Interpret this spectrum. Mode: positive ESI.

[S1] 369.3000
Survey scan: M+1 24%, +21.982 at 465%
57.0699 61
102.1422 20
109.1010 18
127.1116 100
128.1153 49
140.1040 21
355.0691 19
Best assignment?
Tentative composition C22H41O4+. (p = 0.68). Elutes at 859 s. Energy setting: 23.
Peak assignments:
m/z 57.0699 C4H9+
m/z 109.1010 C8H13+
m/z 127.1116 C8H15O+

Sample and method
Organism or sample type: Homo sapiens
MS platform: Thermo Orbitrap Exploris 240
Treatment: HCMV infection (TB40/E-GFP)
Strain: HFF-hTERT fibroblasts
Material: cultured fibroblast cells
Time: 24 hours post infection
Data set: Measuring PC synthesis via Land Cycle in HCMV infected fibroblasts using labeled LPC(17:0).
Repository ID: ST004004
